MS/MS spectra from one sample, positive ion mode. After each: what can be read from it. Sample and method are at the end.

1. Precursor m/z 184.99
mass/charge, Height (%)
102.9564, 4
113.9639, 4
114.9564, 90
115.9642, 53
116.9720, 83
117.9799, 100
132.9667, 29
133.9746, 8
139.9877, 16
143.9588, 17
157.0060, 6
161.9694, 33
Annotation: Reads as inorganic or metal-containing ion. RT 592 s.

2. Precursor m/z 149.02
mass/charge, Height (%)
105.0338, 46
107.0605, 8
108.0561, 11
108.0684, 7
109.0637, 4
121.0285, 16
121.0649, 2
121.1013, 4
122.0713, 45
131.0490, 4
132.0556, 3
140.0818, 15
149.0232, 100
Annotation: Unassigned. RT 593 s.

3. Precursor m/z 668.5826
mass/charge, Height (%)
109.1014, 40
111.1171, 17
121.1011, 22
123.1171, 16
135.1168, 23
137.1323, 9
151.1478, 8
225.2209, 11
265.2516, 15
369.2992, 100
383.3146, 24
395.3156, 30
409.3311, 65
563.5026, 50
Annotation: Low-mass fragments fit 151.1478 C11H19+, 137.1323 C10H17+, 135.1168 C10H15+, 123.1171 C9H15+, 111.1171 C8H15+, 109.1014 C8H13+. RT 594 s.

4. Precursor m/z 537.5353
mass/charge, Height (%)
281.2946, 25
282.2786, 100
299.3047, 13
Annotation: No confident match or formula. RT 595 s.

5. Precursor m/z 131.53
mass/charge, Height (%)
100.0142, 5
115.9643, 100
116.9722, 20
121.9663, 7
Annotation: Reads as inorganic or metal-containing ion. RT 595 s.

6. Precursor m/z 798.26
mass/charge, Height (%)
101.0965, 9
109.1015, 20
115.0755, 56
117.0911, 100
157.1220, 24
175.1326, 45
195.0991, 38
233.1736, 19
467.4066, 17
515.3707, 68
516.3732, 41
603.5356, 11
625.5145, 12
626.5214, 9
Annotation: Low-mass fragments fit 157.1220 C9H17O2+, 117.0911 C6H13O2+, 115.0755 C6H11O2+, 109.1015 C8H13+, 101.0965 C6H13O+. RT 595 s.

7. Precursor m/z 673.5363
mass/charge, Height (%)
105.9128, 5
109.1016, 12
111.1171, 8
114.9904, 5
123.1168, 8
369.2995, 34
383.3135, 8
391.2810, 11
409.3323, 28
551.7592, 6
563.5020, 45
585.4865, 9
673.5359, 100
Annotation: Low-mass fragments fit 123.1168 C9H15+, 111.1171 C8H15+, 109.1016 C8H13+. RT 596 s.

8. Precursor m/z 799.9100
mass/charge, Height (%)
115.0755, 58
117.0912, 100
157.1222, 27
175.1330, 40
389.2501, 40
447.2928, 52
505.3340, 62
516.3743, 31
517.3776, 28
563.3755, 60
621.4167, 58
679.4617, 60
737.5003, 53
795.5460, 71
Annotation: Low-mass fragments fit 157.1222 C9H17O2+, 117.0912 C6H13O2+, 115.0755 C6H11O2+. RT 597 s.

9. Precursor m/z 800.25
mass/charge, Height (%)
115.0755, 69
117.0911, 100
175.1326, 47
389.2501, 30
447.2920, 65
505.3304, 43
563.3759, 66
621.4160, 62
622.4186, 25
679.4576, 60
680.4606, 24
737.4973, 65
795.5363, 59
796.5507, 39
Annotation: Low-mass fragments fit 117.0911 C6H13O2+, 115.0755 C6H11O2+. RT 597 s.

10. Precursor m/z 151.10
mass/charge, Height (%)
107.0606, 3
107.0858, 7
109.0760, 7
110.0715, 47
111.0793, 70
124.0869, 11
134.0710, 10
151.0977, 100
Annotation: Low-mass fragments fit 110.0715 C5H8N3+, 107.0858 C8H11+. Often a marker: 110.0715 (histidine immonium); isomers are possible. RT 597 s.

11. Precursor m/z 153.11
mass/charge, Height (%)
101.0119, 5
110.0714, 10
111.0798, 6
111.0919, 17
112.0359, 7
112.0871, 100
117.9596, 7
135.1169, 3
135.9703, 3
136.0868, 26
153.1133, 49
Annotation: Unknown. RT 597 s.

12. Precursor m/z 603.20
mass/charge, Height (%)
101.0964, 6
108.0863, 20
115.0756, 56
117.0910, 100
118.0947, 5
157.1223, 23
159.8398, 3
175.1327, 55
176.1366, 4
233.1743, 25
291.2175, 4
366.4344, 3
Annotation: Low-mass fragments fit 157.1223 C9H17O2+, 117.0910 C6H13O2+, 115.0756 C6H11O2+, 101.0964 C6H13O+. RT 598 s.

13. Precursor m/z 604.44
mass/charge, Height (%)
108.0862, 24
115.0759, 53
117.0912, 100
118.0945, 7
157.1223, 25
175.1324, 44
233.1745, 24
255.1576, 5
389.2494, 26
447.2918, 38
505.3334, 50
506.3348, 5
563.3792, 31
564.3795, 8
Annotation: Low-mass fragments fit 157.1223 C9H17O2+, 117.0912 C6H13O2+, 115.0759 C6H11O2+. RT 600 s.

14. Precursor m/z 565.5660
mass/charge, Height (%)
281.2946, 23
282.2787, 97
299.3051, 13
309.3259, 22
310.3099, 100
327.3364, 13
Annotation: Unknown. RT 600 s.

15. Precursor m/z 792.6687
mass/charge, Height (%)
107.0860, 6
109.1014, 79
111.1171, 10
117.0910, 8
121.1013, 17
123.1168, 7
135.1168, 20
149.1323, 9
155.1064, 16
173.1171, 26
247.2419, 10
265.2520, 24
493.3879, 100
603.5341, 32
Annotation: Low-mass fragments fit 173.1171 C9H17O3+, 155.1064 C9H15O2+, 149.1323 C11H17+, 135.1168 C10H15+, 123.1168 C9H15+, 117.0910 C6H13O2+, 111.1171 C8H15+, 109.1014 C8H13+, 107.0860 C8H11+. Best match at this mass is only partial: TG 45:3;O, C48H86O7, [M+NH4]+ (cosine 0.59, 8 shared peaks). RT 600 s.

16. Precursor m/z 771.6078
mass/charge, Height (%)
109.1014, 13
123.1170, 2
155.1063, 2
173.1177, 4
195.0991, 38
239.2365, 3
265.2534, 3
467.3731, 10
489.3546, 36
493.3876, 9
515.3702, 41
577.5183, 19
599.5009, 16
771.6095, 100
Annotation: Low-mass fragments fit 173.1177 C9H17O3+, 109.1014 C8H13+. RT 600 s.

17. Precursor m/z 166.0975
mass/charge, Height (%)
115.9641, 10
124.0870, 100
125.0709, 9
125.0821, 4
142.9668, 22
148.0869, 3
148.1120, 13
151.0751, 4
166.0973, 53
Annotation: Low-mass fragments fit 125.0709 C6H9N2O+, 124.0870 C6H10N3+. RT 600 s.

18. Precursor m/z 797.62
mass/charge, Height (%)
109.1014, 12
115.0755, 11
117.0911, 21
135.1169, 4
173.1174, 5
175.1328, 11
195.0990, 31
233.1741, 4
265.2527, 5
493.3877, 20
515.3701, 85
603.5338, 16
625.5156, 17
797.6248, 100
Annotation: Low-mass fragments fit 173.1174 C9H17O3+, 117.0911 C6H13O2+, 115.0755 C6H11O2+, 109.1014 C8H13+. RT 601 s.

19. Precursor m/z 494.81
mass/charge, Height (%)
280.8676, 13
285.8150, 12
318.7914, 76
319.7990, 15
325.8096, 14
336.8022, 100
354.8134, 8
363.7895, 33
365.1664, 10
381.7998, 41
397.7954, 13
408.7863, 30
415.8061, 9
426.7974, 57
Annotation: Reads as inorganic or metal-containing ion. RT 602 s.

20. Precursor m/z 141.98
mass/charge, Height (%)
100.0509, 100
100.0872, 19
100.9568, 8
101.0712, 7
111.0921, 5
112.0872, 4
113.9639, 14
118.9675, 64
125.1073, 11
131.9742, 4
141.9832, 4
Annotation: No confident match or formula. RT 602 s.

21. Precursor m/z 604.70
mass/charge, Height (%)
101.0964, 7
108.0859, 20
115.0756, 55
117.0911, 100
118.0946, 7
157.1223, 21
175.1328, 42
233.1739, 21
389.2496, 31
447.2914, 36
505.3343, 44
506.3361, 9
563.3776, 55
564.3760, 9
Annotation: Low-mass fragments fit 157.1223 C9H17O2+, 117.0911 C6H13O2+, 115.0756 C6H11O2+, 101.0964 C6H13O+. RT 603 s.

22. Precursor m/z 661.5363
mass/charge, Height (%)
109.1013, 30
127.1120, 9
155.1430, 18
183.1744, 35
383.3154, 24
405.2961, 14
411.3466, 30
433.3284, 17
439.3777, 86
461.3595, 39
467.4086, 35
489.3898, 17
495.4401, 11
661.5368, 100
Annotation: Low-mass fragments fit 155.1430 C10H19O+, 127.1120 C8H15O+, 109.1013 C8H13+. RT 604 s.

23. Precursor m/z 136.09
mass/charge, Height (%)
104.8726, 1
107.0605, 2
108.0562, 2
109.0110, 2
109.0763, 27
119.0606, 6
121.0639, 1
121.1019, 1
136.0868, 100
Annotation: No confident match or formula. RT 606 s.

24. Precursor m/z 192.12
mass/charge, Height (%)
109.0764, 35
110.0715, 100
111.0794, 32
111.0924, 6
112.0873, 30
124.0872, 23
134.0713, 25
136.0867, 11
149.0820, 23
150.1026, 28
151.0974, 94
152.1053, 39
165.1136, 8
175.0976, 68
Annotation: Unknown. RT 607 s.

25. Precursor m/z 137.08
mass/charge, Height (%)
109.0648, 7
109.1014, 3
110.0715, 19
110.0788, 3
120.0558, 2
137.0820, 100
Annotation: No confident match or formula. RT 607 s.

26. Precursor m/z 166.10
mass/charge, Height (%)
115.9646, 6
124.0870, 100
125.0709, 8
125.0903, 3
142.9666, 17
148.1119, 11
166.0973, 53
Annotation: Unknown. RT 608 s.

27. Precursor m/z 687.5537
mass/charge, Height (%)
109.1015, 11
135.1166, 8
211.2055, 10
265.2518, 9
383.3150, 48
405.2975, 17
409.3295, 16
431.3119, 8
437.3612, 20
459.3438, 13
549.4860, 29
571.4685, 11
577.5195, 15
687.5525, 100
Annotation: Low-mass fragments fit 135.1166 C10H15+, 109.1015 C8H13+. RT 612 s.

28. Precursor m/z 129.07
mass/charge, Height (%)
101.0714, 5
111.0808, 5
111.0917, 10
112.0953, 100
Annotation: No confident match or formula. RT 612 s.

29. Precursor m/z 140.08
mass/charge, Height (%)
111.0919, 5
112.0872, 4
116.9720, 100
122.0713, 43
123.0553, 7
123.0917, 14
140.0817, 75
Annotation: Low-mass fragments fit 123.0553 C6H7N2O+, 122.0713 C6H8N3+. RT 614 s.

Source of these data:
Organisms in the study include: Homo sapiens, Felis catus
Mass spectrometer: qExactive
Sample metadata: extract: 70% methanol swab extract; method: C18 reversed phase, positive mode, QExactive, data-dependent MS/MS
Data set: Fermentation Festival Samples GNPS
MassIVE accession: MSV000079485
